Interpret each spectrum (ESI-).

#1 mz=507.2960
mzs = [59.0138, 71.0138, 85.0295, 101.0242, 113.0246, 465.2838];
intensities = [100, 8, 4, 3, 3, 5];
ann = ["C2H3O2-", "C3H3O2-", "", "", "", ""]
Interpretation: Ion C28H43O8-, likely [M-H]- of C28H44O8; structure open. Class: Prenol lipids. Confidence 0.83. Collision energy 27.5.

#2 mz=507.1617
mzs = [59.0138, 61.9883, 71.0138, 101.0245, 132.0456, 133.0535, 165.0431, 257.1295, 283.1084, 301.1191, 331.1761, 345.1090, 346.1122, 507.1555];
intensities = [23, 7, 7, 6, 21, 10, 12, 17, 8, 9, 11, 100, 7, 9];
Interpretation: Ion C23H27N2O11-, likely [M-H]- of C23H28N2O11; structure open. Collision energy 27.5.

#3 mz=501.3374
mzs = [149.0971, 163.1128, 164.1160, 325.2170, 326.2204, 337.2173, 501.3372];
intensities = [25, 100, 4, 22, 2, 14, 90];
ann = ["C10H13O-", "C11H15O-", "", "", "", "C23H29O2- loss of C11H16O", "precursor"]
Interpretation: [M-H]- of C34H46O3; a weak lead is Cc1cc(Cc2cc(C(C)(C)C)cc(Cc3cc(C)cc(C(C)(C)C)c3O)c2O)c(O)c(C(C)(C)C)c1 or something close to it. Class: Benzene and substituted derivatives. Confidence 0.50. Collision energy 27.5.
Ranked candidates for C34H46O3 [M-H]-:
  Cc1cc(Cc2cc(C(C)(C)C)cc(Cc3cc(C)cc(C(C)(C)C)c3O)c2O)c(O)c(C(C)(C)C)c1 0.42
  Cc1cc(C(C)(C)C)cc(Cc2cc(C(C)(C)C)cc(Cc3cc(C(C)(C)C)cc(C)c3O)c2O)c1O 0.29
  Cc1cc(Cc2ccc(C(C)(C)C)c(Cc3cc(C)cc(C(C)(C)C)c3O)c2O)c(O)c(C(C)(C)C)c1 0.04
  none of these 0.25

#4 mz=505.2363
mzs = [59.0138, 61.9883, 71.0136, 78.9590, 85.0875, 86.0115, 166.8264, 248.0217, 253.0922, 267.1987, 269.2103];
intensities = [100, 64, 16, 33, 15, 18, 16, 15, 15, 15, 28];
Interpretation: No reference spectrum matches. No confident formula. Fragments with one fitting formula: 71.0136 C3H3O2-, 59.0138 C2H3O2-. Collision energy 27.5.

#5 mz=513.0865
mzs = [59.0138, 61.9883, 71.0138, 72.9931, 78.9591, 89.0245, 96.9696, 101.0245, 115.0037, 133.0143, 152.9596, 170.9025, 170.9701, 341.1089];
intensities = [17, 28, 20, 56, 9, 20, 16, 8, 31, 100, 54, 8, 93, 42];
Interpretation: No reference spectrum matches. Formula candidates: C28H18ClN2O6- (89% of fragment height). Fragments with one fitting formula: 115.0037 C4H3O4-, 101.0245 C4H5O3-, 89.0245 C3H5O3-, 72.9931 C2HO3-, 71.0138 C3H3O2-, 59.0138 C2H3O2-. Often a marker: 89.0245 (lactate); isomers are possible. Collision energy 27.5.

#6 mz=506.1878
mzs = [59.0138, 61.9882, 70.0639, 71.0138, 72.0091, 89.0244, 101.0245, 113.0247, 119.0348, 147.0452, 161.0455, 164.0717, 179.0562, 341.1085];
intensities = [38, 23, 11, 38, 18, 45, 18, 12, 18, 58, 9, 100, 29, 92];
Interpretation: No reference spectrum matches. No confident formula. Fragments with one fitting formula: 113.0247 C5H5O3-, 101.0245 C4H5O3-, 89.0244 C3H5O3-, 72.0091 C2H2NO2-, 71.0138 C3H3O2-, 59.0138 C2H3O2-. Often a marker: 89.0244 (lactate); isomers are possible. Collision energy 27.5.

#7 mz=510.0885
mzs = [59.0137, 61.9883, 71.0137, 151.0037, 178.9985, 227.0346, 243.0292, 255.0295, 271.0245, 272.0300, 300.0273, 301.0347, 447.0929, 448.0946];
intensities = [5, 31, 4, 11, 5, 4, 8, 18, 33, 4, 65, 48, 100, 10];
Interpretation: Best ion formula, uncertain: C21H20NO14-. Collision energy 27.5.

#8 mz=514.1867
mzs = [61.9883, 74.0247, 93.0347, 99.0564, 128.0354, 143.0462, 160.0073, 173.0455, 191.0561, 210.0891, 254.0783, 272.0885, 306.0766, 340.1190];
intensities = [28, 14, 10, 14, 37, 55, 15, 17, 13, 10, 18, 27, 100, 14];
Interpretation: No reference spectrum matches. Formula candidates: C22H32N3O9S- (95% of fragment height). Fragments with one fitting formula: 143.0462 C5H7N2O3-, 128.0354 C5H6NO3-, 99.0564 C4H7N2O-, 93.0347 C6H5O-, 74.0247 C2H4NO2-. Collision energy 27.5.

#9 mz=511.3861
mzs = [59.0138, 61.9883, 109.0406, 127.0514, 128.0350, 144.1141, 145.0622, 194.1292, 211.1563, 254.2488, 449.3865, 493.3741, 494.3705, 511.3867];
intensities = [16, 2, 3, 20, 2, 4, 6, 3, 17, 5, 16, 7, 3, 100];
ann = ["C2H3O2-", "", "C5H5N2O-", "C5H7N2O2-", "C5H6NO3-", "C6H14N3O-", "C5H9N2O3-", "", "C10H19N4O-", "C16H32NO-", "C26H49N4O2- loss of CH2O3", "", "", "precursor"]
Interpretation: Best ion formula, uncertain: C27H51N4O5-. Confidence 0.61. Collision energy 27.5.
Ranked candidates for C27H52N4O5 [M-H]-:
  CCCCCCCCCCCCCCCC(=O)NC(CCCCN)C(=O)NC(CCC(N)=O)C(=O)O (in silico) 0.09
  CCCCCCCCCCCCCCCC(=O)NC(CCCCN)C(=O)NC(CCC(=O)O)C(N)=O 0.03
  none of these 0.88

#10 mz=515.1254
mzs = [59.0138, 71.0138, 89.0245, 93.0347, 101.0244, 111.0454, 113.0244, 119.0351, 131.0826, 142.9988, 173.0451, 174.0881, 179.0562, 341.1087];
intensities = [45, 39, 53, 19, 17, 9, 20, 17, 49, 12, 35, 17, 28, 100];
ann = ["C2H3O2-", "C3H3O2-", "C3H5O3-", "C6H5O-", "C4H5O3-", "C6H7O2-", "C5H5O3-", "C4H7O4-", "", "C5H3O5-", "", "", "C6H11O6-", ""]
Interpretation: Ion C18H27O17-, likely [M-H]- of C18H28O17; structure open. Confidence 0.92. Collision energy 27.5.

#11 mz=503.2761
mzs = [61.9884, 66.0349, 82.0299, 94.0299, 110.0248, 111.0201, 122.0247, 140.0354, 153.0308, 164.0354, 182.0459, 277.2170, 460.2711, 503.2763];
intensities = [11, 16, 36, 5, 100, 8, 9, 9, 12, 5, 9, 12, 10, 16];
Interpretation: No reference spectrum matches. Formula candidates: C27H39N2O7- (87% of fragment height). Fragments with one fitting formula: 153.0308 C6H5N2O3-, 140.0354 C6H6NO3-, 122.0247 C6H4NO2-, 111.0201 C4H3N2O2-, 110.0248 C5H4NO2-, 82.0299 C4H4NO-, 66.0349 C4H4N-. Collision energy 27.5.

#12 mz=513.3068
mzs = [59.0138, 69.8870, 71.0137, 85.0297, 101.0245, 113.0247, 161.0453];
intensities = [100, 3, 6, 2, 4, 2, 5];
ann = ["C2H3O2-", "", "C3H3O2-", "", "", "", "C6H9O5-"]
Interpretation: Best ion formula, uncertain: C27H45O9-. Confidence 0.83. Collision energy 27.5.

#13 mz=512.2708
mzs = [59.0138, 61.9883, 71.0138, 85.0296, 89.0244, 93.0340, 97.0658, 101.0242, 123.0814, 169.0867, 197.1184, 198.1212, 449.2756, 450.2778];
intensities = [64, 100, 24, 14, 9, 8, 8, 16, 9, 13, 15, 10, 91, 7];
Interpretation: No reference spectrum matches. No confident formula. Fragments with one fitting formula: 101.0242 C4H5O3-, 97.0658 C6H9O-, 89.0244 C3H5O3-, 85.0296 C4H5O2-, 71.0138 C3H3O2-, 59.0138 C2H3O2-. Collision energy 27.5.

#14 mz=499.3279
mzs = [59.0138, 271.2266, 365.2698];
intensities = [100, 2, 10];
ann = ["C2H3O2-", "", "C22H37O4- loss of C5H10O4"]
Interpretation: Best ion formula, uncertain: C27H47O8-. Confidence 0.67. Collision energy 27.5.

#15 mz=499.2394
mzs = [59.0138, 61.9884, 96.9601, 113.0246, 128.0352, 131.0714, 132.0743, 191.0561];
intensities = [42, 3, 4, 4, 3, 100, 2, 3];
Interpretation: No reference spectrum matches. No confident formula. Fragments with one fitting formula: 131.0714 C6H11O3-, 59.0138 C2H3O2-. Collision energy 27.5.

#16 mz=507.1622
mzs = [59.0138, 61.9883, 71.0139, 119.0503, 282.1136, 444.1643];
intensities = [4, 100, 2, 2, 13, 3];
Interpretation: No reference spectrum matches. Formula candidates: C23H27N2O11- (93% of fragment height). If C23H27N2O11-: fragments: 282.1136 C17H16NO3-, 59.0138 C2H3O2-. Collision energy 27.5.

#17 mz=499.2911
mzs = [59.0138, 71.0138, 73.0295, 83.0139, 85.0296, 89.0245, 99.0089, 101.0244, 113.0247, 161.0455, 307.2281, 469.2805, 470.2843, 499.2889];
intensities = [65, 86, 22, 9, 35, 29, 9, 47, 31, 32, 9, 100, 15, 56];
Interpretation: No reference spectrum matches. Formula candidates: C26H43O9- (91% of fragment height). If right, neutral C26H44O9, [M-H]-. If C26H43O9-: peaks explained: 469.2805 C25H41O8-, 307.2281 C19H31O3-, 161.0455 C6H9O5-, 113.0247 C5H5O3-, 101.0244 C4H5O3-, 99.0089 C4H3O3-, 89.0245 C3H5O3-, 85.0296 C4H5O2-, 83.0139 C4H3O2-, 73.0295 C3H5O2-, 71.0138 C3H3O2-, 59.0138 C2H3O2-. Losses from the precursor: CH2O to 469.2805. Collision energy 27.5.

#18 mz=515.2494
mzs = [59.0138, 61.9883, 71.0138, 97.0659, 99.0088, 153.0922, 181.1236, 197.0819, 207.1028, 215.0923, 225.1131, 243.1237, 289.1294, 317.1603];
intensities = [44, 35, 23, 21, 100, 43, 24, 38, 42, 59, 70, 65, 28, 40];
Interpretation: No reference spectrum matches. Formula candidates: C20H40ClN4O9- (100% of fragment height). Fragments with one fitting formula: 99.0088 C4H3O3-, 97.0659 C6H9O-, 71.0138 C3H3O2-, 59.0138 C2H3O2-. Collision energy 27.5.

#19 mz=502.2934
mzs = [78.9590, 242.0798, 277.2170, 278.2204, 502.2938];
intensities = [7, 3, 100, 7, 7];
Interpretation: Ion C25H45NO7P-, likely [M-H]- of C25H46NO7P; structure open. Collision energy 27.5.

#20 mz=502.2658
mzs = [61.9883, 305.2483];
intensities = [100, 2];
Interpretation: Best ion formula, uncertain: C24H40NO10-. Confidence 0.81. Collision energy 27.5.

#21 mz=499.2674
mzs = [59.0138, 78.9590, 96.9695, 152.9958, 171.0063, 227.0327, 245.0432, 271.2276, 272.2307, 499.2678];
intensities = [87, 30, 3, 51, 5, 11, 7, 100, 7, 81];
ann = ["C2H3O2-", "O3P-", "", "C3H6O5P-", "C3H8O6P-", "C6H12O7P-", "C6H14O8P-", "", "", "precursor"]
Interpretation: Composition C22H44O10P-; not identified further. Class: Glycerophospholipids. Confidence 0.99. Collision energy 27.5.

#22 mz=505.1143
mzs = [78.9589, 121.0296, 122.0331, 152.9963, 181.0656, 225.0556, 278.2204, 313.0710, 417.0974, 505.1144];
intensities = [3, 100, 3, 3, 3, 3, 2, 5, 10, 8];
ann = ["", "C7H5O2-", "", "", "", "", "", "", "", "precursor"]
Interpretation: Best ion formula, uncertain: C27H21O10-. Confidence 0.66. Collision energy 27.5.

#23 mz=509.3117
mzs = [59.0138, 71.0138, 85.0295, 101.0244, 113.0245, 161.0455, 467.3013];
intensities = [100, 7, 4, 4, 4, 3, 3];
ann = ["C2H3O2-", "C3H3O2-", "", "", "", "", ""]
Interpretation: Ion C28H45O8-, likely [M-H]- of C28H46O8; structure open. Confidence 0.90. Collision energy 27.5.

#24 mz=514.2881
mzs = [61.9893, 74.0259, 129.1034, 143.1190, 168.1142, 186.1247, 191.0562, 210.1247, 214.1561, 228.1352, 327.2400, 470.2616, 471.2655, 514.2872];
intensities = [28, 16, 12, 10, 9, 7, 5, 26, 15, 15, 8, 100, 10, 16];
ann = ["", "C2H4NO2-", "C6H13N2O-", "C7H15N2O-", "C8H14N3O-", "C8H16N3O2-", "C7H11O6-", "C10H16N3O2-", "C10H20N3O2-", "C10H18N3O3-", "", "", "", "precursor"]
Interpretation: Composition C23H40N5O8-; not identified further. Confidence 0.97. Collision energy 27.5.

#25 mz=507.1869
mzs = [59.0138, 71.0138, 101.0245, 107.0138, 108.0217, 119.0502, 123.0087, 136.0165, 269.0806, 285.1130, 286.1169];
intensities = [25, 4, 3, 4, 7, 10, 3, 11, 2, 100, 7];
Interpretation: Ion C25H31O11-, likely [M+CH3COO]- of C23H28O9; structure open. Collision energy 27.5.

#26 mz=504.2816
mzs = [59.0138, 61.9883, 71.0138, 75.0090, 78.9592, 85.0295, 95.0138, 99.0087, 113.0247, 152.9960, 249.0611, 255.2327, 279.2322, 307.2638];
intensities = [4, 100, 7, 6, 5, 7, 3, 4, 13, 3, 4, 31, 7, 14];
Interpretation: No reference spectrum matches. No confident formula. Fragments with one fitting formula: 113.0247 C5H5O3-, 85.0295 C4H5O2-, 75.0090 C2H3O3-, 71.0138 C3H3O2-. Collision energy 27.5.

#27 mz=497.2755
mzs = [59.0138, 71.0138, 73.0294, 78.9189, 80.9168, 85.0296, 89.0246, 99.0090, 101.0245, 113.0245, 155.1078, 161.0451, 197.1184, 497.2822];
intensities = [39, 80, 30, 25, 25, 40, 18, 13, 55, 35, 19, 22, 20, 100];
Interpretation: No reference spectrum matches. Formula candidates: C26H41O9- (78% of fragment height). If right, neutral C26H42O9, [M-H]-. If C26H41O9-: fragment formulas: 197.1184 C11H17O3-, 161.0451 C6H9O5-, 155.1078 C9H15O2-, 113.0245 C5H5O3-, 101.0245 C4H5O3-, 99.0090 C4H3O3-, 89.0246 C3H5O3-, 85.0296 C4H5O2-, 73.0294 C3H5O2-, 71.0138 C3H3O2-, 59.0138 C2H3O2-. Collision energy 27.5.

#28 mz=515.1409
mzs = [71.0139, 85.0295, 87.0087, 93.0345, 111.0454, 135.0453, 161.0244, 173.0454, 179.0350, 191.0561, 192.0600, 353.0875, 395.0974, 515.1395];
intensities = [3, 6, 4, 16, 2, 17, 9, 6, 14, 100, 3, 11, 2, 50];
ann = ["", "C4H5O2-", "C3H3O3-", "C6H5O-", "", "C8H7O2-", "C9H5O3-", "C7H9O5-", "C9H7O4-", "C7H11O6-", "", "", "", "precursor"]
Interpretation: [M-H]- of C22H28O14; a weak lead is O=C(C=Cc1ccc(OC2OC(CO)C(O)C(O)C2O)c(O)c1)OC1CC(O)(C(=O)O)CC(O)C1O or something close to it. Confidence 0.53. Collision energy 27.5.
Ranked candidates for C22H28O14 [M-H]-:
  O=C(C=Cc1ccc(OC2OC(CO)C(O)C(O)C2O)c(O)c1)OC1CC(O)(C(=O)O)CC(O)C1O 0.34
  4-O-(4-O-glucopyranosylcaffeoyl)quinic acid, O=C(C=Cc1ccc(OC2OC(CO)C(O)C(O)C2O)c(O)c1)OC1C(O)CC(O)(C(=O)O)CC1O 0.04
  none of these 0.62

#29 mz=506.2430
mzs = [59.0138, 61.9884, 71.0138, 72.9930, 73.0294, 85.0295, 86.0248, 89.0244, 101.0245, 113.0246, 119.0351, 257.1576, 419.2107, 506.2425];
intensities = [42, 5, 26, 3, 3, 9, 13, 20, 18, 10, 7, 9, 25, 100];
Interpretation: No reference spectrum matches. No confident formula. Fragments with one fitting formula: 113.0246 C5H5O3-, 101.0245 C4H5O3-, 89.0244 C3H5O3-, 86.0248 C3H4NO2-, 85.0295 C4H5O2-, 73.0294 C3H5O2-, 72.9930 C2HO3-, 71.0138 C3H3O2-, 59.0138 C2H3O2-. Often a marker: 113.0246 (hexuronic acid or hexose fragment), 89.0244 (lactate); isomers are possible. Collision energy 27.5.

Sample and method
Source given for the study: Lycium chinense
MS platform: Q Exactive
Project: Reference metabolome of Lycium chinense, several tissues, redundant spectra removed
